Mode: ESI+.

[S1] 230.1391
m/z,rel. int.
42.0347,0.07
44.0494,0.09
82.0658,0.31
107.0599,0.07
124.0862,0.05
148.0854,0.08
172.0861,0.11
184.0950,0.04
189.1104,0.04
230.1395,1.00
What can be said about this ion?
Ion formula probably C12H16N5+. This spectrum alone may not be enough to confirm it. Confidence 0.78.
Candidates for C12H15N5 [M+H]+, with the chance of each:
Cc1cc(C)nc(Nc2nc(C)cc(C)n2)n1 0.25
Cc1cc(Nc2cc(C)nc(C)n2)nc(C)n1 0.18
something else 0.57
Peaks:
m/z 42.0347 C2H4N+
m/z 44.0494 C2H6N+
m/z 82.0658 C5H8N+
m/z 107.0599 C6H7N2+
m/z 124.0862 C6H10N3+
m/z 172.0861 C10H10N3+ (C2H6N2 lost)
m/z 230.1395 C12H16N5+ precursor

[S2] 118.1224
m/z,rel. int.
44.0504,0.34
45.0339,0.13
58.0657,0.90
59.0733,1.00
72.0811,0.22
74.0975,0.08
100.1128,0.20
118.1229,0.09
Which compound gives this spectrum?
[M+H]+ of C6H15NO, probably N,N-Diethylethanolamine, CCN(CC)CCO. Class: Organonitrogen compounds. Confidence 0.80.
Candidates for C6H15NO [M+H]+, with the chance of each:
N,N-Diethylethanolamine, CCN(CC)CCO 0.80
something else 0.20
Peaks:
m/z 44.0504 C2H6N+ (C4H10O lost)
m/z 45.0339 C2H5O+ (C4H11N lost)
m/z 58.0657 C3H8N+ (C3H8O lost)
m/z 72.0811 C4H10N+ (C2H6O lost)
m/z 100.1128 C6H14N+ (H2O lost)
m/z 118.1229 C6H16NO+ precursor

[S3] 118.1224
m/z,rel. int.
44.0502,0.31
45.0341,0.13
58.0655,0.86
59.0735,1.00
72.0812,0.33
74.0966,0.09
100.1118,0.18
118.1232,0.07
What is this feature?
[M+H]+ of C6H15NO, probably N,N-Diethylethanolamine, CCN(CC)CCO. Class: Organonitrogen compounds. Confidence 0.80.
Candidates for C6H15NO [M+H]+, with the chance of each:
N,N-Diethylethanolamine, CCN(CC)CCO 0.80
something else 0.20
Peaks:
m/z 44.0502 C2H6N+ (C4H10O lost)
m/z 45.0341 C2H5O+ (C4H11N lost)
m/z 58.0655 C3H8N+ (C3H8O lost)
m/z 72.0812 C4H10N+ (C2H6O lost)
m/z 74.0966 C4H12N+ (C2H4O lost)
m/z 100.1118 C6H14N+ (H2O lost)
m/z 118.1232 C6H16NO+ precursor

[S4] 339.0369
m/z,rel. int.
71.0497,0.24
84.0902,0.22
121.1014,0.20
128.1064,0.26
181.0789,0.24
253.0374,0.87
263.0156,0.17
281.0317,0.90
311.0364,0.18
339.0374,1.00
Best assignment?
Mass differences fit C3H2O3 to 253.0374. Fragments with one fitting formula: 121.1014 C9H13+, 71.0497 C4H7O+.

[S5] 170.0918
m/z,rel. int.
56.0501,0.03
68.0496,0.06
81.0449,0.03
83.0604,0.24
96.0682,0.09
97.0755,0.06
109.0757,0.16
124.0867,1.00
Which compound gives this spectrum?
[M+H]+ of C7H11N3O2, probably 1-Methyl-L-histidine, Cn1cnc(CC(N)C(=O)O)c1. Class: Carboxylic acids and derivatives. Confidence 0.88.
Candidates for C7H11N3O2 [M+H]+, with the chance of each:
1-Methyl-L-histidine, Cn1cnc(CC(N)C(=O)O)c1 0.88
something else 0.12
Peaks:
m/z 68.0496 C4H6N+
m/z 83.0604 C4H7N2+ from *c1cn(C)cn1
m/z 97.0755 C5H9N2+ from *Cc1cn(C)cn1
m/z 109.0757 C6H9N2+ (CH3NO2 lost)
m/z 124.0867 C6H10N3+ (CH2O2 lost)

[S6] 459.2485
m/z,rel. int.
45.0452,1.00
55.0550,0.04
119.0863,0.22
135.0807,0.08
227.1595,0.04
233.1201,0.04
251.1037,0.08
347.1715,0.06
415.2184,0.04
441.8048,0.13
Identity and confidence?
Fragments with one fitting formula: 135.0807 C9H11O+, 119.0863 C9H11+. Candidate ion formulas, none certain: C25H35N2O6+ (score 0.26, explains 67%).

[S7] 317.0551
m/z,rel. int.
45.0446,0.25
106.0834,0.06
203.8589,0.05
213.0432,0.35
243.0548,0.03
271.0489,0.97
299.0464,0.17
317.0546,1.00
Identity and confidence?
Mass differences fit CH2O2 to 271.0489. Candidate ion formulas, none certain: C15H10FN2O5+ (score 0.70, explains 81%). Top candidate: [M+H]+ of C15H9FN2O5.

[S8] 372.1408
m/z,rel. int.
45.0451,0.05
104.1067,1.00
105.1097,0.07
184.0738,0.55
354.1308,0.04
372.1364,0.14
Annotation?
C13H27NO9P+; most likely C13H26NO9P as [M+H]+. No structure assigned. Class: Glycerophospholipids. Confidence 0.94.
Peaks:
m/z 104.1067 C5H14NO+
m/z 184.0738 C5H15NO4P+
m/z 354.1308 C13H25NO8P+ (H2O lost)

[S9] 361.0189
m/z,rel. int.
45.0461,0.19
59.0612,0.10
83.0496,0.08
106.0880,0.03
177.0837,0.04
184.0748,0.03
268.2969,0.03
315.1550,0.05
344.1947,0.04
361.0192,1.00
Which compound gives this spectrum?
Fragments with one fitting formula: 83.0496 C5H7O+, 59.0612 C2H7N2+.

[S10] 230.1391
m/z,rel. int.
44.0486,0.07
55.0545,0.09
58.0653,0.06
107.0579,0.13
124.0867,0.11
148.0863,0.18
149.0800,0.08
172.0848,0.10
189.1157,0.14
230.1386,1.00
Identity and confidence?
Ion formula probably C12H16N5+. This spectrum alone may not be enough to confirm it. Confidence 0.84.
Peaks:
m/z 44.0486 C2H6N+
m/z 55.0545 C4H7+
m/z 58.0653 C3H8N+
m/z 124.0867 C6H10N3+
m/z 148.0863 C8H10N3+ (C4H6N2 lost)
m/z 230.1386 C12H16N5+ precursor

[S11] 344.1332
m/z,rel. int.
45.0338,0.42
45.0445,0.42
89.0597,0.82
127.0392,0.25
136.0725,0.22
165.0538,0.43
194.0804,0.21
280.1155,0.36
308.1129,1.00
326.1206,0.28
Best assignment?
[M+H]+ of C15H21NO8; a weak lead is N-Fructosyl tyrosine, O=C(O)C(Cc1ccc(O)cc1)NCC1(O)OC(CO)C(O)C1O or something close to it. Class: Carboxylic acids and derivatives. This scan alone may not settle the call. Confidence 0.52.
Candidates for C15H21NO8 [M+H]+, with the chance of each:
N-Fructosyl tyrosine, O=C(O)C(Cc1ccc(O)cc1)NCC1(O)OC(CO)C(O)C1O 0.07
N-(1-deoxy-fructopyranos-1-yl)-tyrosine betaine, O=C(O)C(Cc1ccc(O)cc1)NCC1(O)OCC(O)C(O)C1O 0.03
something else 0.90
Peaks:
m/z 45.0338 C2H5O+
m/z 89.0597 C4H9O2+
m/z 127.0392 C6H7O3+
m/z 165.0538 C9H9O3+
m/z 194.0804 C10H12NO3+
m/z 308.1129 C15H18NO6+ (2 H2O lost)

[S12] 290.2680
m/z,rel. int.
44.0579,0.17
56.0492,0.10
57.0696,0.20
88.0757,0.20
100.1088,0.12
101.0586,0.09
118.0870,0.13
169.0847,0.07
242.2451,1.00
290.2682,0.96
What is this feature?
Ion formula C16H36NO3+; adduct and structure open.

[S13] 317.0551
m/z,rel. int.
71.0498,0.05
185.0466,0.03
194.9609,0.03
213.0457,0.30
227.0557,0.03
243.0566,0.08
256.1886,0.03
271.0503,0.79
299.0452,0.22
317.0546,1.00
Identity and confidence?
Mass differences fit H2O to 299.0452, CH2O2 to 271.0503. Fragments with one fitting formula: 71.0498 C4H7O+. Candidate ion formulas, none certain: C10H13N4O6S+ (score 0.17, explains 74%).

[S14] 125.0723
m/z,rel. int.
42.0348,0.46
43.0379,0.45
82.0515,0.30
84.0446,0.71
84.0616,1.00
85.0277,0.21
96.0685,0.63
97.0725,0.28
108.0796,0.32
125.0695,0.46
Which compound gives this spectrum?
Fragments with one fitting formula: 84.0446 C4H6NO+. Possible markers: 84.0446 (glutamate or glutamine fragment).

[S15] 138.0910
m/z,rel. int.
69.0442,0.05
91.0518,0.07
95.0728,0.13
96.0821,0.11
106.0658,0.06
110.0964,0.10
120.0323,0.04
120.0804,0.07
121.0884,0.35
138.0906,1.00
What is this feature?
C8H12NO+; most likely C8H11NO as [M+H]+. No structure assigned. Confidence 0.72.
Candidates, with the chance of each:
2,4,6-Trimethylpyridine 1-oxide, Cc1cc(C)[n+]([O-])c(C)c1 as [M+H]+ 0.25
1-hydroxy-2,4,5-trimethylpyridin-1-ium, Cc1cc(C)[n+](O)cc1C as [M]+ 0.13
1-hydroxy-2,3,6-trimethylpyridin-1-ium, Cc1ccc(C)[n+](O)c1C as [M]+ 0.09
1-hydroxy-2,3,4-trimethylpyridin-1-ium, Cc1cc[n+](O)c(C)c1C as [M]+ 0.07
2,3,5-trimethyl-1-oxidopyridin-1-ium, Cc1cc(C)c(C)[n+]([O-])c1 as [M+H]+ 0.04
something else 0.42
Peaks:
m/z 106.0658 C7H8N+ (CH4O lost)
m/z 110.0964 C7H12N+ (CO lost)
m/z 120.0804 C8H10N+ (H2O lost)
m/z 121.0884 C8H11N+•
m/z 138.0906 C8H12NO+ precursor

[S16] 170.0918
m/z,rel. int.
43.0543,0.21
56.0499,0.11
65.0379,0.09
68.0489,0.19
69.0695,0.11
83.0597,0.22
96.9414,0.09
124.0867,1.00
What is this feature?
[M+H]+ of C7H11N3O2, probably 1-Methyl-L-histidine, Cn1cnc(CC(N)C(=O)O)c1. Class: Carboxylic acids and derivatives. Confidence 0.81.
Candidates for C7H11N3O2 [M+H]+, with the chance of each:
1-Methyl-L-histidine, Cn1cnc(CC(N)C(=O)O)c1 0.81
something else 0.19
Peaks:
m/z 43.0543 C3H7+
m/z 56.0499 C3H6N+
m/z 65.0379 C5H5+
m/z 68.0489 C4H6N+
m/z 69.0695 C5H9+
m/z 83.0597 C4H7N2+ from *c1cn(C)cn1
m/z 124.0867 C6H10N3+ (CH2O2 lost)

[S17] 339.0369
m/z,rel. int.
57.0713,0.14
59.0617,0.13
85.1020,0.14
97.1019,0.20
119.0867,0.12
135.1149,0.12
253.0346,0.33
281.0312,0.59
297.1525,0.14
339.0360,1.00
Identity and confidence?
Fragments with one fitting formula: 97.1019 C7H13+, 85.1020 C6H13+.

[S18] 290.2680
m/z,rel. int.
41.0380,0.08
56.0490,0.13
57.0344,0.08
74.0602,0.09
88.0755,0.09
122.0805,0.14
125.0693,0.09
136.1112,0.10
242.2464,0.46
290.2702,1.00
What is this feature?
[M+H]+ of C16H35NO3; a weak lead is N,N-bis(2-hydroxyethyl)dodecan-1-amine oxide, CCCCCCCCCCCC[N+]([O-])(CCO)CCO or something close to it. Class: Organonitrogen compounds. Confidence 0.62.
Candidates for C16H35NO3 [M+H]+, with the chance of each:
N,N-bis(2-hydroxyethyl)dodecan-1-amine oxide, CCCCCCCCCCCC[N+]([O-])(CCO)CCO 0.62
something else 0.38
Peaks:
m/z 41.0380 C3H5+
m/z 56.0490 C3H6N+
m/z 57.0344 C3H5O+
m/z 74.0602 C3H8NO+
m/z 88.0755 C4H10NO+
m/z 122.0805 C4H12NO3+
m/z 136.1112 C9H14N+
m/z 242.2464 C15H32NO+ (CH4O2 lost)
m/z 290.2702 C16H36NO3+ precursor

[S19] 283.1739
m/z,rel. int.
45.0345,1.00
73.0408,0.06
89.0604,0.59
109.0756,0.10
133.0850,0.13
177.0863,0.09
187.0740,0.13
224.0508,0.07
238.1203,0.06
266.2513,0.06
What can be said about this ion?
Ion formula probably C12H27O7+. This spectrum alone may not be enough to confirm it.

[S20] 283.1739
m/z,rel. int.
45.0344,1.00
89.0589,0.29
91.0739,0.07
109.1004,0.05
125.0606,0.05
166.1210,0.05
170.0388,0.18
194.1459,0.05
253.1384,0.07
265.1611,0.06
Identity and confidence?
Tentatively Hexaethylene glycol, OCCOCCOCCOCCOCCOCCO (C12H26O7, [M+H]+). This spectrum alone may not be enough to confirm it. Confidence 0.56.
Candidates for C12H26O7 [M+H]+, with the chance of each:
Hexaethylene glycol, OCCOCCOCCOCCOCCOCCO 0.56
something else 0.44
Peaks:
m/z 45.0344 C2H5O+
m/z 89.0589 C4H9O2+
m/z 109.1004 C8H13+
m/z 125.0606 C7H9O2+

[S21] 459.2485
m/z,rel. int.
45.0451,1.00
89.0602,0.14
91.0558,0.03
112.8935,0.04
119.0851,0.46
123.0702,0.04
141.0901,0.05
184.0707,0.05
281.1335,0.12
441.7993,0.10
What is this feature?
Fragments with one fitting formula: 119.0851 C9H11+, 89.0602 C4H9O2+.

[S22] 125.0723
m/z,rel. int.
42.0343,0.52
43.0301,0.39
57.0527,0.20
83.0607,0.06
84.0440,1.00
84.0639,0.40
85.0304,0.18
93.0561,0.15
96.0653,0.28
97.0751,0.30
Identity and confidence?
Fragments with one fitting formula: 84.0440 C4H6NO+, 83.0607 C4H7N2+, 42.0343 C2H4N+. Possible markers: 84.0440 (glutamate or glutamine fragment).

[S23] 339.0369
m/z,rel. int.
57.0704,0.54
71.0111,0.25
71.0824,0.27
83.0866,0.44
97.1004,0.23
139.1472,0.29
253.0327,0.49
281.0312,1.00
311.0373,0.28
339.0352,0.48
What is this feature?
Fragments with one fitting formula: 97.1004 C7H13+, 57.0704 C4H9+.

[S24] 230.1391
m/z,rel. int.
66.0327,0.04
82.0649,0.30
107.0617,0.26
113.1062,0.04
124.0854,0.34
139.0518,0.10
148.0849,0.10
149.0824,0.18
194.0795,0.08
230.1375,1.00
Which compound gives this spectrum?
Fragments with one fitting formula: 113.1062 C6H13N2+, 82.0649 C5H8N+.

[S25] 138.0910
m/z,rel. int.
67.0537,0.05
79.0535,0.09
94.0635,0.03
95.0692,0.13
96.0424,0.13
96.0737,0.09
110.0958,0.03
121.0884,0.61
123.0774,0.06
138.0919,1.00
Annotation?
Ion formula C8H12NO+; adduct and structure open. This scan alone may not settle the call. Confidence 0.98.
Candidates, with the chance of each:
2,4,5-trimethyl-1-oxidopyridin-1-ium, Cc1cc(C)[n+]([O-])cc1C as [M+H]+ 0.05
1-hydroxy-2,3,4-trimethylpyridin-1-ium, Cc1cc[n+](O)c(C)c1C as [M]+ 0.04
2,4,6-Trimethylpyridine 1-oxide, Cc1cc(C)[n+]([O-])c(C)c1 as [M+H]+ 0.04
something else 0.87
Peaks:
m/z 67.0537 C5H7+ (C3H5NO lost)
m/z 79.0535 C6H7+ (C2H5NO lost)
m/z 110.0958 C7H12N+ (CO lost)
m/z 121.0884 C8H11N+•
m/z 138.0919 C8H12NO+ precursor

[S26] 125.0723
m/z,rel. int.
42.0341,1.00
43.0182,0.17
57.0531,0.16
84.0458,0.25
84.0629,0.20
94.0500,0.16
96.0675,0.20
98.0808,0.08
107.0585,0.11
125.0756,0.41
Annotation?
Fragments with one fitting formula: 43.0182 C2H3O+, 42.0341 C2H4N+.

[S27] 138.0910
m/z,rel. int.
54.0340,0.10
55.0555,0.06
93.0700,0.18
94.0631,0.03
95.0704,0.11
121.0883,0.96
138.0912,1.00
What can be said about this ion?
C8H12NO+; most likely C8H11NO as [M+H]+. No structure assigned. Confidence 0.72.
Candidates, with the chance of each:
2,4,6-Trimethylpyridine 1-oxide, Cc1cc(C)[n+]([O-])c(C)c1 as [M+H]+ 0.25
1-hydroxy-2,4,5-trimethylpyridin-1-ium, Cc1cc(C)[n+](O)cc1C as [M]+ 0.13
1-hydroxy-2,3,6-trimethylpyridin-1-ium, Cc1ccc(C)[n+](O)c1C as [M]+ 0.09
1-hydroxy-2,3,4-trimethylpyridin-1-ium, Cc1cc[n+](O)c(C)c1C as [M]+ 0.07
2,3,5-trimethyl-1-oxidopyridin-1-ium, Cc1cc(C)c(C)[n+]([O-])c1 as [M+H]+ 0.04
something else 0.42
Peaks:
m/z 54.0340 C3H4N+ (C5H8O lost)
m/z 93.0700 C7H9+ (CH3NO lost)
m/z 121.0883 C8H11N+•
m/z 138.0912 C8H12NO+ precursor

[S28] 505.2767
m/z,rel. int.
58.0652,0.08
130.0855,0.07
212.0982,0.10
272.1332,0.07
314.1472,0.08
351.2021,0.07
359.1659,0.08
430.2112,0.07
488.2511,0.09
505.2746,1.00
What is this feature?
Mass differences fit NH3 to 488.2511. Fragments with one fitting formula: 58.0652 C3H8N+. Candidate ion formulas, none certain: C24H45N2O5S2+ (score 0.18, explains 91%).

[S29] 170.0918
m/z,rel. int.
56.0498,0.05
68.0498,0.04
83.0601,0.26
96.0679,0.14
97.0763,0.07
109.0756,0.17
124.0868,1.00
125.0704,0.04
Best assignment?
[M+H]+ of C7H11N3O2, probably 1-Methyl-L-histidine, Cn1cnc(CC(N)C(=O)O)c1. Class: Carboxylic acids and derivatives. Confidence 0.88.
Candidates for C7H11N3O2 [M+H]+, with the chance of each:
1-Methyl-L-histidine, Cn1cnc(CC(N)C(=O)O)c1 0.88
something else 0.12
Peaks:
m/z 56.0498 C3H6N+
m/z 68.0498 C4H6N+
m/z 83.0601 C4H7N2+ from *c1cn(C)cn1
m/z 97.0763 C5H9N2+ from *Cc1cn(C)cn1
m/z 109.0756 C6H9N2+ (CH3NO2 lost)
m/z 124.0868 C6H10N3+ (CH2O2 lost)
m/z 125.0704 C6H9N2O+ (CH3NO lost)

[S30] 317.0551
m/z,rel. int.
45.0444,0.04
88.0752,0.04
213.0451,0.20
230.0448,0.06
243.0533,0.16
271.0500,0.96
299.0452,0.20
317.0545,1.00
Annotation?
Mass differences fit H2O to 299.0452, CH2O2 to 271.0500. Candidate ion formulas, none certain: C15H10FN2O5+ (score 0.80, explains 85%). Top candidate: [M+H]+ of C15H9FN2O5. If C15H10FN2O5+: assigned ions: 299.0452 C15H8FN2O4+, 271.0500 C14H8FN2O3+, 213.0451 C12H6FN2O+.

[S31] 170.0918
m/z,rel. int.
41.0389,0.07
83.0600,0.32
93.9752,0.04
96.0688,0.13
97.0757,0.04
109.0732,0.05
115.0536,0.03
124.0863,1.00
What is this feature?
[M+H]+ of C7H11N3O2, probably 1-Methyl-L-histidine, Cn1cnc(CC(N)C(=O)O)c1. Class: Carboxylic acids and derivatives. Confidence 0.86.
Candidates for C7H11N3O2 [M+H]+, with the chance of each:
1-Methyl-L-histidine, Cn1cnc(CC(N)C(=O)O)c1 0.86
something else 0.14
Peaks:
m/z 41.0389 C3H5+
m/z 83.0600 C4H7N2+ from *c1cn(C)cn1
m/z 97.0757 C5H9N2+ from *Cc1cn(C)cn1
m/z 124.0863 C6H10N3+ (CH2O2 lost)

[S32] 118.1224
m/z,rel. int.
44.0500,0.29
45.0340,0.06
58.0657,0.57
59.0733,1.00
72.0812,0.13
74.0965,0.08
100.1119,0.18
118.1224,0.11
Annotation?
[M+H]+ of C6H15NO, probably N,N-Diethylethanolamine, CCN(CC)CCO. Class: Organonitrogen compounds. Confidence 0.80.
Candidates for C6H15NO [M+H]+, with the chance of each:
N,N-Diethylethanolamine, CCN(CC)CCO 0.80
something else 0.20
Peaks:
m/z 44.0500 C2H6N+ (C4H10O lost)
m/z 45.0340 C2H5O+ (C4H11N lost)
m/z 58.0657 C3H8N+ (C3H8O lost)
m/z 72.0812 C4H10N+ (C2H6O lost)
m/z 74.0965 C4H12N+ (C2H4O lost)
m/z 100.1119 C6H14N+ (H2O lost)
m/z 118.1224 C6H16NO+ precursor

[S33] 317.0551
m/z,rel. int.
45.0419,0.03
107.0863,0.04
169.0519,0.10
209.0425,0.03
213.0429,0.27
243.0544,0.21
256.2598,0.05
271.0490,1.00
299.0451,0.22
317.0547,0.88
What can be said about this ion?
Mass differences fit H2O to 299.0451, CH2O2 to 271.0490, C2H2O3 to 243.0544. Candidate ion formulas, none certain: C10H13N4O6S+ (score 0.26, explains 84%).

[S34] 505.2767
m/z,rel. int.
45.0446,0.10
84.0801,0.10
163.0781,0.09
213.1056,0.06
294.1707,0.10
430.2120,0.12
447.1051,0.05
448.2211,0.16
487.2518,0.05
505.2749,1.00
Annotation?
Fragments with one fitting formula: 84.0801 C5H10N+. Possible markers: 84.0801 (lysine or pipecolate immonium).

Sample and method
Organism or sample type: Homo sapiens
Acquired on: 6545 Q-TOF LC/MS
Dataset: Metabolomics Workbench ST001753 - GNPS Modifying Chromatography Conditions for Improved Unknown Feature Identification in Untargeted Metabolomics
Keywords: GNPS
